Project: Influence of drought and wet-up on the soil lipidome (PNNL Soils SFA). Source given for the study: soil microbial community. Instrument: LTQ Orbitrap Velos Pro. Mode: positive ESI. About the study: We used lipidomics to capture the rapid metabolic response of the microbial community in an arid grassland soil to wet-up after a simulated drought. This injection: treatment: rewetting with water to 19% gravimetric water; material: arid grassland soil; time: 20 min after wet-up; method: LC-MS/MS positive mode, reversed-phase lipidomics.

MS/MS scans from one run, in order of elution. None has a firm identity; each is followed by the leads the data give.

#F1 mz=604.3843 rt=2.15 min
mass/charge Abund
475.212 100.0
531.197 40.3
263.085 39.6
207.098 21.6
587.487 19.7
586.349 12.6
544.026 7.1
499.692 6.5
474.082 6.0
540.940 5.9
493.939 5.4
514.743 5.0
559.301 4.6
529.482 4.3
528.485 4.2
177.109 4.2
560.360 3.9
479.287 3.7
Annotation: The ion is C34H54NO8+. This scan alone may not settle the call. Some main peaks are unassigned, so the spectrum may be mixed.

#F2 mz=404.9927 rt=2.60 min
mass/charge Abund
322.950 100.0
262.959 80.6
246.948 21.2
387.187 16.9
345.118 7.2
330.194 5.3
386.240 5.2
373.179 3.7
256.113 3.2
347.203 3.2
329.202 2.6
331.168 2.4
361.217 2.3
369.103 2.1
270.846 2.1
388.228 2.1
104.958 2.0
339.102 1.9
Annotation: Tentative formulas, best first: C17H10ClN2O6S+, score 0.17. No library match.

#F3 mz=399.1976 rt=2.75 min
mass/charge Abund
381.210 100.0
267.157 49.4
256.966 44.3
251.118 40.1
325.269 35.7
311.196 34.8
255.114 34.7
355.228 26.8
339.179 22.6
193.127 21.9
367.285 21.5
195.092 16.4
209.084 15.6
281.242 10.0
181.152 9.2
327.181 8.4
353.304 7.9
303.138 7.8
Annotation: Mass differences fit C5H8O4 to 267.157. Formula: undetermined. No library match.

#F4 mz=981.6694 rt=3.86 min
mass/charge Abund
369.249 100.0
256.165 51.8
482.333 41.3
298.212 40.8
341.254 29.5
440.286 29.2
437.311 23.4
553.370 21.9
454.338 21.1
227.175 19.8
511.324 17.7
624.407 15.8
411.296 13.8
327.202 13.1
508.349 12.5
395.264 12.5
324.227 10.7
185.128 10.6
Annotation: Best ion formula, uncertain: C48H89N10O11+. (p = 0.52).
Peaks:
185.128 = C9H17N2O2+
227.175 = C12H23N2O2+
256.165 = C12H22N3O3+
298.212 = C15H28N3O3+
324.227 = C17H30N3O3+
341.254 = C17H33N4O3+

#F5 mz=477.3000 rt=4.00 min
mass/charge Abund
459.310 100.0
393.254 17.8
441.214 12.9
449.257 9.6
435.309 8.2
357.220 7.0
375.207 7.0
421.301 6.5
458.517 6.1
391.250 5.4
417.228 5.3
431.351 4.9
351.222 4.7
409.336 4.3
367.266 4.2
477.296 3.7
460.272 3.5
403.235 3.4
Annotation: Best ion formula, uncertain: C31H41O4+. Possibly formed in the source. Some main peaks are unassigned, so the spectrum may be mixed.

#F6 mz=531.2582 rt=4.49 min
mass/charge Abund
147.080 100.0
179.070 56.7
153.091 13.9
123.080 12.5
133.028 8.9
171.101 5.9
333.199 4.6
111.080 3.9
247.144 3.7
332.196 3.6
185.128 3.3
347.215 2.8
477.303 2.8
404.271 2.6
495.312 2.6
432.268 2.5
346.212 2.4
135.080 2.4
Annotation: Low-mass fragments fit 171.101 C9H15O3+, 123.080 C8H11O+. Formula: undetermined. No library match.

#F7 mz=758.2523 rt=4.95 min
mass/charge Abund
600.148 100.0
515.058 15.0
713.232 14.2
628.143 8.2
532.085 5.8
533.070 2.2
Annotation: Mass differences fit CH3NO to 713.232. Tentative formulas, best first: C39H40N3O13+, score 0.09. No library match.

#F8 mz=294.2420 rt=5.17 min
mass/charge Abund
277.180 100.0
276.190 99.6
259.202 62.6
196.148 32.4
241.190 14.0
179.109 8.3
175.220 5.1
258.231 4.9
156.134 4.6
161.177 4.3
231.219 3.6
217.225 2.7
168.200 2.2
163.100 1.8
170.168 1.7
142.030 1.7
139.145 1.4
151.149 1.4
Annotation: The ion is C18H32NO2+. This scan alone may not settle the call. Some main peaks are unassigned, so the spectrum may be mixed.

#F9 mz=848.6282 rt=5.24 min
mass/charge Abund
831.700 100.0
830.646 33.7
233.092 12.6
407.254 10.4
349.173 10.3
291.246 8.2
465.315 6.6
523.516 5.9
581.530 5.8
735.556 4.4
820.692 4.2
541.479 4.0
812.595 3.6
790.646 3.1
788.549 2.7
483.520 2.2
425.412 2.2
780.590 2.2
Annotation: The ion is C42H90NO15+. This scan alone may not settle the call. Some main peaks are unassigned, so the spectrum may be mixed.

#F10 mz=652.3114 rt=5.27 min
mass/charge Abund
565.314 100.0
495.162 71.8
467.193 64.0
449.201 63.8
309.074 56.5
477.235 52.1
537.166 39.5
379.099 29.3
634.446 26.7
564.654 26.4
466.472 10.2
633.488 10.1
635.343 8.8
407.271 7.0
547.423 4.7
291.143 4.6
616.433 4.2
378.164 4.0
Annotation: Tentative formulas, best first: C36H46NO10+, score 0.12. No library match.

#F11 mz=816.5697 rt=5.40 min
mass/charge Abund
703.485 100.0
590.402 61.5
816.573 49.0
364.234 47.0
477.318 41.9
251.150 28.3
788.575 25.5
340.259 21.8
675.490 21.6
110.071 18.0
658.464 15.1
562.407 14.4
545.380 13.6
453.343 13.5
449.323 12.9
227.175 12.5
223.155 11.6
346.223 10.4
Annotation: Mass differences fit CO to 788.575. Low-mass fragments fit 110.071 C5H8N3+. Possible markers: 110.071 (histidine immonium). Formula: undetermined. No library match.

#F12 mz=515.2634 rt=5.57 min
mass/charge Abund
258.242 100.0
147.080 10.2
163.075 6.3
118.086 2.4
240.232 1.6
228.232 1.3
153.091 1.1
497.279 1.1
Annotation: Tentative formulas, best first: C30H35N4O4+, score 0.09. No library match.

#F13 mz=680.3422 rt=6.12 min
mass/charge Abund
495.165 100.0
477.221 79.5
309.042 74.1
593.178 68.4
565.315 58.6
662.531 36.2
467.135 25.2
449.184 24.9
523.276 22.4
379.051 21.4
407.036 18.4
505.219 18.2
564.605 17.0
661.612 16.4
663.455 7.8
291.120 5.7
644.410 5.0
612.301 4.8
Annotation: Best ion formula, uncertain: C39H46N5O6+. (p = 0.54).
Peaks:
449.184 = C29H25N2O3+
477.221 = C36H29O+
495.165 = C28H23N4O5+
505.219 = C28H31N3O6+•
523.276 = C28H37N5O5+•
565.315 = C35H41N4O3+

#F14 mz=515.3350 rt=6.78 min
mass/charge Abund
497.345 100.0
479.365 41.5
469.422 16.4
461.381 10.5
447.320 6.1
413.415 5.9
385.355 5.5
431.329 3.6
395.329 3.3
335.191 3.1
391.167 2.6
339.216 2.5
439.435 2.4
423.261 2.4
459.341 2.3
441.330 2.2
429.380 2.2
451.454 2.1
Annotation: The ion is C31H47O6+. This scan alone may not settle the call. Some main peaks are unassigned, so the spectrum may be mixed.

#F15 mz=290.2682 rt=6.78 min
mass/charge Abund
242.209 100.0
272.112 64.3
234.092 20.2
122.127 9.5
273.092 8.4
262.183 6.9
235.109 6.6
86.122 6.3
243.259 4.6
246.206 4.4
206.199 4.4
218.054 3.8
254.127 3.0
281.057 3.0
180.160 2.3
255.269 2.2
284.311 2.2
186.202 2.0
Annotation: Best ion formula, uncertain: C16H36NO3+.

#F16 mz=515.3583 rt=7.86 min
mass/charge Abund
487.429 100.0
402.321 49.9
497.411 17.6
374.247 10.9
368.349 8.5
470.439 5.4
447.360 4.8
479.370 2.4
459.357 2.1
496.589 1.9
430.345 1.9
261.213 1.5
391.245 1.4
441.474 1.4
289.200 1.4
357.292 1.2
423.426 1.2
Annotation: The ion is C29H47N4O4+. This scan alone may not settle the call. Some main peaks are unassigned, so the spectrum may be mixed.

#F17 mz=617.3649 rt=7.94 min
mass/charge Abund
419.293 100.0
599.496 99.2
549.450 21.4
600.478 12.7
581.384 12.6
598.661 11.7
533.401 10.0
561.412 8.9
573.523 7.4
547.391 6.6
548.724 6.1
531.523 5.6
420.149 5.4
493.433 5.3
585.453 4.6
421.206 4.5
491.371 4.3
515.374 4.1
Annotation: Best ion formula, uncertain: C33H54NaO9+. Another ion of the same compound would help confirm this.

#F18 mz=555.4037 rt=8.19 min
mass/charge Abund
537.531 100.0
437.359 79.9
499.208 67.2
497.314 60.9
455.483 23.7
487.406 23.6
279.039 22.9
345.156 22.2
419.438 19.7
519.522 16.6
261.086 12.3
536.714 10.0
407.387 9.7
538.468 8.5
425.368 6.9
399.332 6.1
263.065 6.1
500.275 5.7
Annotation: Best ion formula, uncertain: C35H55O5+. Another ion of the same compound would help confirm this. Some main peaks are unassigned, so the spectrum may be mixed.

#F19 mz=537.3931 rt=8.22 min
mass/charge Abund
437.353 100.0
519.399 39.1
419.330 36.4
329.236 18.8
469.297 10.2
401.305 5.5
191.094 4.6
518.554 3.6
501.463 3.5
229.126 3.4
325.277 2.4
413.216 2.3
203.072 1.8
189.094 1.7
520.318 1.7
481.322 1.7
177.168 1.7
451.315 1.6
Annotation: The ion is C35H53O4+. This scan alone may not settle the call. Some main peaks are unassigned, so the spectrum may be mixed.

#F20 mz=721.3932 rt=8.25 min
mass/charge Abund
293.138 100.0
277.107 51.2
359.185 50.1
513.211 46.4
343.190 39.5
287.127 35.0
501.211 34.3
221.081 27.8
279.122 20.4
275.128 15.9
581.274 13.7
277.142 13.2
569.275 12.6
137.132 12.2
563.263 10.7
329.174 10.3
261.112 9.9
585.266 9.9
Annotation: Tentative formulas, best first: C42H57O10+, score 0.77. Top candidate: [M+H]+ of C42H56O10. Assuming C42H57O10+: main product ions: 585.266 C32H41O10+, 581.274 C33H41O9+, 569.275 C32H41O9+, 563.263 C33H39O8+, 513.211 C28H33O9+, 501.211 C27H33O9+, 359.185 C21H27O5+, 343.190 C21H27O4+, 329.174 C20H25O4+, 293.138 C16H21O5+, 287.127 C17H19O4+, 279.122 C15H19O5+, 277.142 C16H21O4+, 277.107 C15H17O5+, 275.128 C16H19O4+, 261.112 C15H17O4+, 221.081 C12H13O4+, 137.132 C10H17+. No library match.

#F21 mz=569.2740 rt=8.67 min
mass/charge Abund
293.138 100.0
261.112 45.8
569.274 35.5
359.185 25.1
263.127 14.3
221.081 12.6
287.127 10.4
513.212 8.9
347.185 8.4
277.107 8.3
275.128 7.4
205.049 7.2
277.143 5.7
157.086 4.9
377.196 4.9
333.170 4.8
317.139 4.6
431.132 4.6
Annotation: Tentative formulas, best first: C32H41O9+, score 0.41. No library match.

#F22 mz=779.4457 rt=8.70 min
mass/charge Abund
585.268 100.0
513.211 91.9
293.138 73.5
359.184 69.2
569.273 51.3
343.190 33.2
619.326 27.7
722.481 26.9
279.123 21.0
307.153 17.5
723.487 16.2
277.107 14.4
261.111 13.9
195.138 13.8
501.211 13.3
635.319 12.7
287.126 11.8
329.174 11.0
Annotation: Formula: undetermined. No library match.

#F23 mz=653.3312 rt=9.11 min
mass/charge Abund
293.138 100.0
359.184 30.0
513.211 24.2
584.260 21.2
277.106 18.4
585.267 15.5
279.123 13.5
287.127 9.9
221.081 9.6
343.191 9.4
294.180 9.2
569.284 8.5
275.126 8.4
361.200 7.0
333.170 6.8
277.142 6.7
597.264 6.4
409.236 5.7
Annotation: Mass differences fit C5H8 to 585.267. Tentative formulas, best first: C32H54NaO10S+, score 0.12. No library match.

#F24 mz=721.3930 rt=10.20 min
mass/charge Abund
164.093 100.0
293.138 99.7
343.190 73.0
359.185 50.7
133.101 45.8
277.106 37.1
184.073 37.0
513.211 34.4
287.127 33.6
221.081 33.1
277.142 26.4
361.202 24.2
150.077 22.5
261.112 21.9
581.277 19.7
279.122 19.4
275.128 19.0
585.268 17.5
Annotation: Low-mass fragments fit 133.101 C10H13+. Formula: undetermined. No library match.

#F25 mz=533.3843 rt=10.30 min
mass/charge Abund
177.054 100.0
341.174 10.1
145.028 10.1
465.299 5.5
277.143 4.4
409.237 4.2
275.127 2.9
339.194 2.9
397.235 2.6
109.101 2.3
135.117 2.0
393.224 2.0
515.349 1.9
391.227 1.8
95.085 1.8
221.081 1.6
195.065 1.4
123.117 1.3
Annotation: Tentative formulas, best first: C32H53O6+, score 0.10. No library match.
